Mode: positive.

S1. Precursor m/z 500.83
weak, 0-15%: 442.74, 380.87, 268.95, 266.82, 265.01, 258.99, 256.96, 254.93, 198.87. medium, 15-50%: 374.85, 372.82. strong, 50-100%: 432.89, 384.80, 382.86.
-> Likely inorganic or metal-containing ion. tR 34.4 min.

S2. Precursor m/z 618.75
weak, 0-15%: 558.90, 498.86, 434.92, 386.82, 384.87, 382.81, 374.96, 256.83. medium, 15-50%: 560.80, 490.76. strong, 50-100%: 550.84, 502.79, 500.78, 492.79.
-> Likely inorganic or metal-containing ion. tR 34.5 min.

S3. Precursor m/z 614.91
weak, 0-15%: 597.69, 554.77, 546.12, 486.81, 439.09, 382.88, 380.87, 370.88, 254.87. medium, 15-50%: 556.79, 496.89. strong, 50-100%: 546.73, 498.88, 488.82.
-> Likely inorganic or metal-containing ion. tR 34.6 min.

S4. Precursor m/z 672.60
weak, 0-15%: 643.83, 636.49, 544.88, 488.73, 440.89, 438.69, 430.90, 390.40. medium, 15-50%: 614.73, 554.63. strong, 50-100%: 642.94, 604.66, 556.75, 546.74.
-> Likely inorganic or metal-containing ion. tR 34.6 min.

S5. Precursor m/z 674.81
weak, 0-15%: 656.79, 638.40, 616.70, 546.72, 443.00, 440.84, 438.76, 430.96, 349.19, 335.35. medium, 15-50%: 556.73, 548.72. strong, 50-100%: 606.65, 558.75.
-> Likely inorganic or metal-containing ion. tR 34.6 min.

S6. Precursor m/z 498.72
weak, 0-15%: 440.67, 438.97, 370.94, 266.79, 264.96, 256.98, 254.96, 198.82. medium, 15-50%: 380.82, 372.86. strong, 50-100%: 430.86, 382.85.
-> Likely inorganic or metal-containing ion. tR 34.7 min.

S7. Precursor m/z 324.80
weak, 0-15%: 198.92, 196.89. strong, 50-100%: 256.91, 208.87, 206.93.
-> Likely inorganic or metal-containing ion. tR 34.7 min.

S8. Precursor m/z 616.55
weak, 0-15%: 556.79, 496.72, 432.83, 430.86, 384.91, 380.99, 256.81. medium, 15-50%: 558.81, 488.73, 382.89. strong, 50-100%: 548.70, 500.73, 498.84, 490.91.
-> Likely inorganic or metal-containing ion. tR 34.9 min.

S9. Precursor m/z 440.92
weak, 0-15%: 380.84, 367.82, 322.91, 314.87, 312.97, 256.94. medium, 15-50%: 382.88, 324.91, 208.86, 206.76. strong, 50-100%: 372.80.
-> Likely inorganic or metal-containing ion. tR 34.9 min.

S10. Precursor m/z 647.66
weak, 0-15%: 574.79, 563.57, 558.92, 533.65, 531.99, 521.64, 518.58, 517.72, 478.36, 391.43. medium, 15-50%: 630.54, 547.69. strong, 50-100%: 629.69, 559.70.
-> Likely inorganic or metal-containing ion. tR 34.9 min.

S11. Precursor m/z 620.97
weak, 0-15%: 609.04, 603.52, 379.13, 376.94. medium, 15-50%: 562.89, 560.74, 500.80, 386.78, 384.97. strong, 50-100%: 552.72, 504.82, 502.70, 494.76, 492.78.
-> Likely inorganic or metal-containing ion. tR 35.0 min.

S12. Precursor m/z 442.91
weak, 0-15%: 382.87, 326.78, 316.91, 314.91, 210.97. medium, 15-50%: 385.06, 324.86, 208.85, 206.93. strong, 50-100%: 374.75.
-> Likely inorganic or metal-containing ion. tR 35.0 min.

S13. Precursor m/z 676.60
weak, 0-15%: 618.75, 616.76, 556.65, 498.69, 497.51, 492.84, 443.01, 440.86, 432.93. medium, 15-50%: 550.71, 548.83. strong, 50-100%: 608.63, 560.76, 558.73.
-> Likely inorganic or metal-containing ion. tR 35.0 min.

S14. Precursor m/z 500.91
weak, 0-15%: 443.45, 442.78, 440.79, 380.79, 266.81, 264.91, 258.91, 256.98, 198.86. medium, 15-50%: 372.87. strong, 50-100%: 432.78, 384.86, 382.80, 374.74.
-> Likely inorganic or metal-containing ion. tR 35.0 min.

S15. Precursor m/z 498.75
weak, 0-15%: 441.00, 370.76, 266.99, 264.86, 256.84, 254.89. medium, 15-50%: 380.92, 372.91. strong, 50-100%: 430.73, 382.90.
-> Likely inorganic or metal-containing ion. tR 35.2 min.

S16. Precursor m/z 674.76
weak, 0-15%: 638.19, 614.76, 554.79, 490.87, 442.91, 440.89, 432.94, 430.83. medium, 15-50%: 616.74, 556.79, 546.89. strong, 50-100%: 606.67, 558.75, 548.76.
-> Likely inorganic or metal-containing ion. tR 35.2 min.

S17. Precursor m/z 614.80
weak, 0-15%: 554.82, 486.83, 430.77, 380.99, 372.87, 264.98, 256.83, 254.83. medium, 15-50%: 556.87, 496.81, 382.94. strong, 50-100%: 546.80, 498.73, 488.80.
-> Likely inorganic or metal-containing ion. tR 35.3 min.

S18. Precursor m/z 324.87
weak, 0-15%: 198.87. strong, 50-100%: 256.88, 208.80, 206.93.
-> Likely inorganic or metal-containing ion. tR 35.3 min.

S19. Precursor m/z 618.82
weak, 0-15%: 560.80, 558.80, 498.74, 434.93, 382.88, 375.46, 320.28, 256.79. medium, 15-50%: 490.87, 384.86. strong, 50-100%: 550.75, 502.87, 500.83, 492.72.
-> Likely inorganic or metal-containing ion. tR 35.3 min.

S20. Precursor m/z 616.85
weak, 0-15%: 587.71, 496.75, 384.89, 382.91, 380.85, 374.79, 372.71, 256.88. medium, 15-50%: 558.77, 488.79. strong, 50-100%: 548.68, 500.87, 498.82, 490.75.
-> Likely inorganic or metal-containing ion. tR 35.4 min.

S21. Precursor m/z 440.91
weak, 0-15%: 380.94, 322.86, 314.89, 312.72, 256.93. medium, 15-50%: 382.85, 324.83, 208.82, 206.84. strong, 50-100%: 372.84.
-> Likely inorganic or metal-containing ion. tR 35.4 min.

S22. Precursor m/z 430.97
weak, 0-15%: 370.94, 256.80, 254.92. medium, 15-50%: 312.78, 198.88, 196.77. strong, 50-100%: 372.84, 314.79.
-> Likely inorganic or metal-containing ion. tR 35.6 min.

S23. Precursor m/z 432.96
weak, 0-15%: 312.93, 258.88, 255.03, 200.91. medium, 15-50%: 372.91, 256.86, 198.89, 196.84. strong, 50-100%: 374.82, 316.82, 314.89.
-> Likely inorganic or metal-containing ion. tR 35.6 min.

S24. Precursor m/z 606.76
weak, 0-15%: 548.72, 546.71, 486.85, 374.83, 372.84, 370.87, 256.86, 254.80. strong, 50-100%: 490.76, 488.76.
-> Likely inorganic or metal-containing ion. tR 35.6 min.

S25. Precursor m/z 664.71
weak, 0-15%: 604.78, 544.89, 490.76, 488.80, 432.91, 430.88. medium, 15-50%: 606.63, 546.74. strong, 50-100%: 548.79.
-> Likely inorganic or metal-containing ion. tR 35.6 min.

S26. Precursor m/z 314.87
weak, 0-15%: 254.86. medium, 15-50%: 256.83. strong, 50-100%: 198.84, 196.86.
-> Likely inorganic or metal-containing ion. tR 35.7 min.

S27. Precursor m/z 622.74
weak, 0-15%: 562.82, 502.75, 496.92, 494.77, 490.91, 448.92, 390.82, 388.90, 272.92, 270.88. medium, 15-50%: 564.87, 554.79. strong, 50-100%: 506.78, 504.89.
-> Likely inorganic or metal-containing ion. tR 35.7 min.

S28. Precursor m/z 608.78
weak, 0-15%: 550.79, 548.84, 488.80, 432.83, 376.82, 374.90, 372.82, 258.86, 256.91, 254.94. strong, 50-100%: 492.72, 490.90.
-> Likely inorganic or metal-containing ion. tR 35.7 min.

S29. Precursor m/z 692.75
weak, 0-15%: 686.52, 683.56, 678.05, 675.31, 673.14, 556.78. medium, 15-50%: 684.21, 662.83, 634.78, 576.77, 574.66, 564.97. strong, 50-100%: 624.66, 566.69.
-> Likely inorganic or metal-containing ion. tR 35.7 min.

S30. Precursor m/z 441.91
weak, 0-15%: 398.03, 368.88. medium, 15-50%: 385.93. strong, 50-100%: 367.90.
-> Likely inorganic or metal-containing ion. tR 36.5 min.

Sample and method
Species: Actaea racemosa
Mass spectrometer: LTQ XL
Material: seed extract
Dataset: Analysis of botanicals and botanical supplements by LC-MS/MS-based molecular networking: approaches for annotating plant metabolites and authentication
